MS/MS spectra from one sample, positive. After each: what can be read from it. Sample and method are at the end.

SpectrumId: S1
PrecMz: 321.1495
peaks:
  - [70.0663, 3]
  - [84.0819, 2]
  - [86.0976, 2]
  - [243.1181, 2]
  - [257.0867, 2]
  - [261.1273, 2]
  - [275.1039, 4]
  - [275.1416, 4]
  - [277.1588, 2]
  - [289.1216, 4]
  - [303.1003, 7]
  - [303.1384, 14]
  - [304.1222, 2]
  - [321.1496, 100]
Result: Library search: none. Formula: undetermined. Neutral losses: NH3 to 304.1222, H2O to 303.1384, CO2 to 277.1588, C2H4O2 to 261.1273. It comes off at 202 s.

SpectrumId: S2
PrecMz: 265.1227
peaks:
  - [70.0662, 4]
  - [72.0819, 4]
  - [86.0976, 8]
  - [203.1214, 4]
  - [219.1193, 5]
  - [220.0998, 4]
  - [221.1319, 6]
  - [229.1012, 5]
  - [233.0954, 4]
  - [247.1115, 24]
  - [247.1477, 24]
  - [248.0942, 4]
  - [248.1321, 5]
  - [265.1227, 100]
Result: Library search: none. Formula: undetermined. Neutral losses: H2O to 247.1115, CH4O to 233.0954, 2 H2O to 229.1012, CO2 to 221.1319. It comes off at 202 s.

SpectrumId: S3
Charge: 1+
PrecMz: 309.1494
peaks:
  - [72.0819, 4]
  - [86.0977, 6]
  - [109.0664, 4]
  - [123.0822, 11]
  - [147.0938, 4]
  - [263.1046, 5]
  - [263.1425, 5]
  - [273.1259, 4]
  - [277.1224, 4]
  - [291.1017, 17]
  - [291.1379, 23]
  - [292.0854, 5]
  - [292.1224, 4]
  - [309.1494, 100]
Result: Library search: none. Formula: undetermined. Neutral losses: NH3 to 292.1224, H2O to 291.1379, CH4O to 277.1224. It comes off at 202 s.

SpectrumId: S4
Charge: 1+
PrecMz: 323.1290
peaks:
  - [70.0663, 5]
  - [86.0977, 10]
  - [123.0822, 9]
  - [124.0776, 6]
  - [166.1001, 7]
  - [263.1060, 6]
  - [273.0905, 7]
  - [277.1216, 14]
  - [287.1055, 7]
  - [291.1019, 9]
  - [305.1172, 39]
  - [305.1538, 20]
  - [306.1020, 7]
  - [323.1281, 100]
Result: Reads as calcium adduct ion (CaC17H24O2Na+). It comes off at 203 s.

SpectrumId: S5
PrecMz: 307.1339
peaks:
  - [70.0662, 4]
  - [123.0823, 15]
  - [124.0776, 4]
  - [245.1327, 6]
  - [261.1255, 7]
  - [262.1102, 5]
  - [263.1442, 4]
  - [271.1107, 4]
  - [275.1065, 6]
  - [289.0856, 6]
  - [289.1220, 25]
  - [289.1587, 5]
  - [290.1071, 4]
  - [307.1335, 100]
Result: Reads as calcium adduct ion (CaC17H24ONa+). It comes off at 203 s.

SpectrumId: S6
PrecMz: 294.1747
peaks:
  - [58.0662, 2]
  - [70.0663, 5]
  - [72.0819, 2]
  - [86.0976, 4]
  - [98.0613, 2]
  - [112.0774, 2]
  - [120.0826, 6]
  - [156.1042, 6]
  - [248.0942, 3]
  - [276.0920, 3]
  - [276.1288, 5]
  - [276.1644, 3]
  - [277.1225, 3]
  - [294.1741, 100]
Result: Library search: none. Formula: undetermined. Neutral losses: H2O to 276.1644. It comes off at 204 s.

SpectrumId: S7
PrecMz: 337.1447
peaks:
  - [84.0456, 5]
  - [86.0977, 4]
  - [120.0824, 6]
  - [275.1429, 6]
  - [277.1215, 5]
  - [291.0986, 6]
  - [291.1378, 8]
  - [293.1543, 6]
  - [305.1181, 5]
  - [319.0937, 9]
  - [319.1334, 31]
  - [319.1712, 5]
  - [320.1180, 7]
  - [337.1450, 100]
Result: Likely metal adduct ion. It comes off at 205 s.

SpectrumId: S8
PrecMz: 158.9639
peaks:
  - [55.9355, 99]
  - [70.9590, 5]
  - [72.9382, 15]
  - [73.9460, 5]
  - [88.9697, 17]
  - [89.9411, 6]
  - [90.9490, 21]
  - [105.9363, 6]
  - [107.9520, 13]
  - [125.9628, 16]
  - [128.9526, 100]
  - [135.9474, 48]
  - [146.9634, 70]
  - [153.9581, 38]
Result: Likely inorganic or metal-containing ion. It comes off at 205 s.

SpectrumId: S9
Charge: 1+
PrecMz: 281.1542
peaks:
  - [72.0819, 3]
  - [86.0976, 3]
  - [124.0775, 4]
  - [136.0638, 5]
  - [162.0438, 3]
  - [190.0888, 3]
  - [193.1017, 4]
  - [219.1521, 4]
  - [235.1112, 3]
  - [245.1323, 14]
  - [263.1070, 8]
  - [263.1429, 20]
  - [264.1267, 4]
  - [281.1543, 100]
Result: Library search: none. Formula: undetermined. Neutral losses: NH3 to 264.1267, H2O to 263.1429, 2 H2O to 245.1323, C2H6O to 235.1112. It comes off at 206 s.

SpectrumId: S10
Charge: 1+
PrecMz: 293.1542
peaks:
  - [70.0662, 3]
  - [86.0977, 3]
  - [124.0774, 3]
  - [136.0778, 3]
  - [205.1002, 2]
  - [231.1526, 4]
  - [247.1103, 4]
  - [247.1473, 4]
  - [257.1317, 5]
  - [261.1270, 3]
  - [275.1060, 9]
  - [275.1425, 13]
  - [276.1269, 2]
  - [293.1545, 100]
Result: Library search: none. Formula: undetermined. Neutral losses: NH3 to 276.1269, H2O to 275.1425, CH4O to 261.1270. It comes off at 206 s.

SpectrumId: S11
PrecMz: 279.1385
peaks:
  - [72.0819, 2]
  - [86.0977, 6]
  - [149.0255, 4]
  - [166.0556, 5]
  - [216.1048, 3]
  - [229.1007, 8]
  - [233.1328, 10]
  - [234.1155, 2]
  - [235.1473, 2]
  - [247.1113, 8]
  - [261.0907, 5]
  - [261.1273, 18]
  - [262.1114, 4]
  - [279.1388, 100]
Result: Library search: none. Formula: undetermined. Neutral losses: NH3 to 262.1114, H2O to 261.1273, CH4O to 247.1113, CH2O2 to 233.1328. It comes off at 207 s.

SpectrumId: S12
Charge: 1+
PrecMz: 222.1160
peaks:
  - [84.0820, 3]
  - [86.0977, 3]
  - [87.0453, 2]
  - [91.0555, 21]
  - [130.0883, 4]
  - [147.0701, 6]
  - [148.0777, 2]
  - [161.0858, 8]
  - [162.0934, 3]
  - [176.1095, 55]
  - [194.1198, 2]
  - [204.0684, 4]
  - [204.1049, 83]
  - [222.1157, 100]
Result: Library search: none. Candidate ion formulas, none certain: C9H20NO3S+ (39% of fragment height). Neutral losses: H2O to 204.1049, CH2O2 to 176.1095. It comes off at 207 s.

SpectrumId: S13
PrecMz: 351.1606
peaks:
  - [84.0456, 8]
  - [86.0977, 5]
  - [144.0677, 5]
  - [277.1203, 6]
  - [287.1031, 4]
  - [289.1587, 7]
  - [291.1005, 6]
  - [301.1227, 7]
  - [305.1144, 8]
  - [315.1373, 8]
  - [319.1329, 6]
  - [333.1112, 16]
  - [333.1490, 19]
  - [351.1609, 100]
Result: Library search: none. Formula: undetermined. Neutral losses: H2O to 333.1490. It comes off at 207 s.

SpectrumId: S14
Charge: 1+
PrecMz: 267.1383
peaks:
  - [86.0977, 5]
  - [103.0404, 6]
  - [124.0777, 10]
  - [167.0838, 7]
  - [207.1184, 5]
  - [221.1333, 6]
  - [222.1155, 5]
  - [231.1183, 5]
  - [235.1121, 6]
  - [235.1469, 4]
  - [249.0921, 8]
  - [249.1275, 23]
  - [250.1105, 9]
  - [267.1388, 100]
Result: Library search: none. Formula: undetermined. Neutral losses: NH3 to 250.1105, H2O to 249.1275, CH4O to 235.1121, CH2O2 to 221.1333. It comes off at 208 s.

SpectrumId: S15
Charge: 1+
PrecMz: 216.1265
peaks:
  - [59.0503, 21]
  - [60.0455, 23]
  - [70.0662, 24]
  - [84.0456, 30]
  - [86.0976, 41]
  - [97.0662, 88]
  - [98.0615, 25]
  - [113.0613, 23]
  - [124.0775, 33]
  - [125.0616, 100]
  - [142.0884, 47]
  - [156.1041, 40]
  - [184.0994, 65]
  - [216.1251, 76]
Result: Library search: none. Formula: undetermined. Neutral losses: CH4O to 184.0994. It comes off at 208 s.

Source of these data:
Source given for the study: environmental samples
Sample: material: marine dissolved organic matter, PPL extract; method: laboratory 16; extract: PPL solid-phase extraction
Dataset: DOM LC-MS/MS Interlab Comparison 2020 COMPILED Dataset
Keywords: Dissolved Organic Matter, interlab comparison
